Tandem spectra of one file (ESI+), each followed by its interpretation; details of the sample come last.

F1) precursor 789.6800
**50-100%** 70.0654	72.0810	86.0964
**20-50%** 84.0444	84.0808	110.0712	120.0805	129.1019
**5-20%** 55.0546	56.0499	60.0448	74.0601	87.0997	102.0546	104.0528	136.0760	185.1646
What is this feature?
Small ions: 129.1019 C6H13N2O+, 120.0805 C8H10N+, 110.0712 C5H8N3+, 102.0546 C4H8NO2+, 86.0964 C5H12N+, 84.0808 C5H10N+, 84.0444 C4H6NO+, 74.0601 C3H8NO+, 72.0810 C4H10N+, 70.0654 C4H8N+, 60.0448 C2H6NO+, 55.0546 C4H7+. RT 4.6 min.

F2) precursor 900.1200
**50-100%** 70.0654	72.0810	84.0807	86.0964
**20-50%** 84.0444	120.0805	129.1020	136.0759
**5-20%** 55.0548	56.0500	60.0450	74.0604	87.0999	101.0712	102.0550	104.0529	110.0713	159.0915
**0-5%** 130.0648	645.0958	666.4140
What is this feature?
Small ions: 159.0915 C10H11N2+, 136.0759 C8H10NO+, 129.1020 C6H13N2O+, 120.0805 C8H10N+, 110.0713 C5H8N3+, 102.0550 C4H8NO2+, 101.0712 C4H9N2O+, 86.0964 C5H12N+, 84.0807 C5H10N+, 84.0444 C4H6NO+, 74.0604 C3H8NO+, 72.0810 C4H10N+, 70.0654 C4H8N+. RT 4.8 min.

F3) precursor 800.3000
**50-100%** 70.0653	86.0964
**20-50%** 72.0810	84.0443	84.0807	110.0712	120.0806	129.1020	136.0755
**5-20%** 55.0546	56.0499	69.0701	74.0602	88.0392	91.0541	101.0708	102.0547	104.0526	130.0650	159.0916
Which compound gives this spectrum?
Small ions: 159.0916 C10H11N2+, 136.0755 C8H10NO+, 130.0650 C9H8N+, 129.1020 C6H13N2O+, 120.0806 C8H10N+, 110.0712 C5H8N3+, 102.0547 C4H8NO2+, 101.0708 C4H9N2O+, 91.0541 C7H7+, 88.0392 C3H6NO2+, 86.0964 C5H12N+, 84.0807 C5H10N+, 84.0443 C4H6NO+, 74.0602 C3H8NO+, 72.0810 C4H10N+, 70.0653 C4H8N+, 69.0701 C5H9+, 56.0499 C3H6N+, 55.0546 C4H7+. RT 5.0 min.

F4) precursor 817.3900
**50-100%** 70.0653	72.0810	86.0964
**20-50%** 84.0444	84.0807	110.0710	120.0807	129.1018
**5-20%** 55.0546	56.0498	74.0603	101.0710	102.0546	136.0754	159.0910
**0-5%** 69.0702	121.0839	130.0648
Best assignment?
Small ions: 159.0910 C10H11N2+, 136.0754 C8H10NO+, 129.1018 C6H13N2O+, 120.0807 C8H10N+, 110.0710 C5H8N3+, 102.0546 C4H8NO2+, 101.0710 C4H9N2O+, 86.0964 C5H12N+, 84.0807 C5H10N+, 84.0444 C4H6NO+, 74.0603 C3H8NO+, 72.0810 C4H10N+, 70.0653 C4H8N+, 56.0498 C3H6N+, 55.0546 C4H7+. RT 5.0 min.

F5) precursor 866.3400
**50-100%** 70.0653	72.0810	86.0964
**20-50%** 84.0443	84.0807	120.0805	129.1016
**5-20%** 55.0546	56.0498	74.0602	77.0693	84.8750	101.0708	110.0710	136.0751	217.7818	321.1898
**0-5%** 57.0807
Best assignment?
Small ions: 136.0751 C8H10NO+, 129.1016 C6H13N2O+, 120.0805 C8H10N+, 110.0710 C5H8N3+, 101.0708 C4H9N2O+, 86.0964 C5H12N+, 84.0807 C5H10N+, 84.0443 C4H6NO+, 74.0602 C3H8NO+, 72.0810 C4H10N+, 70.0653 C4H8N+, 56.0498 C3H6N+, 55.0546 C4H7+. RT 5.6 min.

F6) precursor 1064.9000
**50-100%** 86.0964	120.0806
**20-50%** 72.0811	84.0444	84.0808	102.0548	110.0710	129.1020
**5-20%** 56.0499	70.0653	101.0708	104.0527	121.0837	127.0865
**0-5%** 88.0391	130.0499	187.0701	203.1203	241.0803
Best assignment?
Small ions: 129.1020 C6H13N2O+, 127.0865 C6H11N2O+, 120.0806 C8H10N+, 110.0710 C5H8N3+, 102.0548 C4H8NO2+, 101.0708 C4H9N2O+, 86.0964 C5H12N+, 84.0808 C5H10N+, 84.0444 C4H6NO+, 72.0811 C4H10N+, 70.0653 C4H8N+, 56.0499 C3H6N+. RT 5.7 min.

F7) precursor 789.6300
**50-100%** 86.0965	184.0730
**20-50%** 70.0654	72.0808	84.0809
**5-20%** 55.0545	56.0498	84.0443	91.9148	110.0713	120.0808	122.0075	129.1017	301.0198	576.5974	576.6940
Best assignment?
Small ions: 129.1017 C6H13N2O+, 120.0808 C8H10N+, 110.0713 C5H8N3+, 86.0965 C5H12N+, 84.0809 C5H10N+, 84.0443 C4H6NO+, 72.0808 C4H10N+, 70.0654 C4H8N+, 56.0498 C3H6N+, 55.0545 C4H7+. RT 6.4 min.

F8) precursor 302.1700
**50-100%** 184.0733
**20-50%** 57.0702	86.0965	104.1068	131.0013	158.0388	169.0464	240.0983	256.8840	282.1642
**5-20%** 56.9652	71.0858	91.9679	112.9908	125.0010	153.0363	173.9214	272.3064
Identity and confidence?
Mass differences fit HF to 282.1642. Small ions: 104.1068 C5H14NO+, 86.0965 C5H12N+, 71.0858 C5H11+, 57.0702 C4H9+. RT 6.9 min.

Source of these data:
Sample origin: Mus musculus
Mass spectrometer: Q Exactive
Preparation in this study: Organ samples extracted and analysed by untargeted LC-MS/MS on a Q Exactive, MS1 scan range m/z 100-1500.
Sample metadata: sex: female
Data set: ABX 3D Mouse Plates 22-28
